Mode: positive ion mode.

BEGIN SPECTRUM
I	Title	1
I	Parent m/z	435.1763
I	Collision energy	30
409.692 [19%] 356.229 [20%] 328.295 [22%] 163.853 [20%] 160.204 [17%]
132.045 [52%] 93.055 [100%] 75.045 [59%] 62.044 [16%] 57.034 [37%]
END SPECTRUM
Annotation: Ion formula probably C21H27N2O8+. This ion alone may not settle the call. (p = 0.87). Retention 1906 s.
Peak assignments: m/z 132.045 C8H6NO+; m/z 93.055 C3H9O3+; m/z 75.045 C3H7O2+; m/z 57.034 C3H5O+

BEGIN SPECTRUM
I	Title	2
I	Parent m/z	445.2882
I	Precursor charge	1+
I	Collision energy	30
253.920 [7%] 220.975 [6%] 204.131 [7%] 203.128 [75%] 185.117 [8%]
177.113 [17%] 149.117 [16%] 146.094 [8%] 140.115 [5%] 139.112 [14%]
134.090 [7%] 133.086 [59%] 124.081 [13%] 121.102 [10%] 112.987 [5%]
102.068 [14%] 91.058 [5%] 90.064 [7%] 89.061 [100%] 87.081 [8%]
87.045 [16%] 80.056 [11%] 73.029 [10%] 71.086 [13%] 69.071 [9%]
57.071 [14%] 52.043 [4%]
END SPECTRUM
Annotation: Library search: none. No formula scored well. The spectrum may be mixed. Retention 1909 s.

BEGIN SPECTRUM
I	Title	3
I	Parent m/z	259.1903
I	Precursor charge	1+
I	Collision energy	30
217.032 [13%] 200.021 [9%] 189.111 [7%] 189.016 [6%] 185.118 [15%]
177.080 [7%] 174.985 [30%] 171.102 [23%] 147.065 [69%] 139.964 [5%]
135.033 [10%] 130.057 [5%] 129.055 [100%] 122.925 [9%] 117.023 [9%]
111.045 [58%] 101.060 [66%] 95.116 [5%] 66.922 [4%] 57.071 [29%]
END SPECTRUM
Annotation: Tentatively dibutyladipate, CCCCOC(=O)CCCCC(=O)OCCCC (C14H26O4, [M+H]+). Likely class: Fatty Acyls. (p = 0.55). Retention 1910 s.
Structure candidates for C14H26O4 [M+H]+, most likely first: dibutyladipate, CCCCOC(=O)CCCCC(=O)OCCCC (55%); Diisobutyl adipate, CC(C)COC(=O)CCCCC(=O)OCC(C)C (19%); none of these (26%)
Peak assignments: m/z 185.118 C10H17O3+ (C4H10O lost); m/z 171.102 C9H15O3+ (C5H12O lost); m/z 147.065 C6H11O4+ (C8H16 lost); m/z 129.055 C6H9O3+ (C8H18O lost); m/z 111.045 C6H7O2+ (C8H20O2 lost); m/z 101.060 C5H9O2+ (C9H18O2 lost); m/z 57.071 C4H9+

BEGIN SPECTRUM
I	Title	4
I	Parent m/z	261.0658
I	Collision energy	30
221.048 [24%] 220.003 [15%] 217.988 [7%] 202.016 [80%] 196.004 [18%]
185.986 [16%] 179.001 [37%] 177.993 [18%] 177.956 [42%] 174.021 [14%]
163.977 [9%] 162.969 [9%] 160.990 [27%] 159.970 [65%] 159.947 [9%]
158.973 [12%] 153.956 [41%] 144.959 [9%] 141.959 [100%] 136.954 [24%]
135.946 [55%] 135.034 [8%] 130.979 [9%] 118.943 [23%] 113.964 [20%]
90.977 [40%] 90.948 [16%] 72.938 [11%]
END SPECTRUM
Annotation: Reads as iron adduct ion (FeC9H19NO4+). (p = 0.83). Retention 1910 s.

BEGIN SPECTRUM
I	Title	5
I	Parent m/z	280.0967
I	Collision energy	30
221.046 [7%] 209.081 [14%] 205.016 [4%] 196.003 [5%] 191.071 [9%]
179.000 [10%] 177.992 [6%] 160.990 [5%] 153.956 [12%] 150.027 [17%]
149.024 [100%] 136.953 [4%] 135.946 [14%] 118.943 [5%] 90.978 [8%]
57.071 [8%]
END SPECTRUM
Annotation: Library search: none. Candidate ion formulas, none certain: C17H14NO3+ (score 0.34, explains 32%). Retention 1912 s.

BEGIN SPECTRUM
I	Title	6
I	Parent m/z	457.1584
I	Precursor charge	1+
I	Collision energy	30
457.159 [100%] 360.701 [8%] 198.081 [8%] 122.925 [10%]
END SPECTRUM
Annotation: Ion formula probably C21H26N2NaO8+. This ion alone may not settle the call. Retention 1915 s.

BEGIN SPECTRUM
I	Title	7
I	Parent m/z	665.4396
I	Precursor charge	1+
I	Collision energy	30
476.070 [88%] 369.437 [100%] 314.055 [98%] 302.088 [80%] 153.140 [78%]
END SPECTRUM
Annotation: Ion formula probably C36H66KO8+. This ion alone may not settle the call. Some main peaks are unassigned, so the spectrum may be mixed. Retention 1915 s.

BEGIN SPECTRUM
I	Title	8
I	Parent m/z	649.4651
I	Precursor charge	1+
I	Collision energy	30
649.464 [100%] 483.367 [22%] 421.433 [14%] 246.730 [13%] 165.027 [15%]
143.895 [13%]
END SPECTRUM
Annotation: Ion formula probably C36H66NaO8+. This ion alone may not settle the call. Retention 1917 s.

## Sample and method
Organism listed for the study: Reticulitermes speratus
Instrument: Q Exactive
This injection: tissue: Primary king midgut content; organism: Reticulitermes speratus; sex: male; isolate: PKMC_MT552
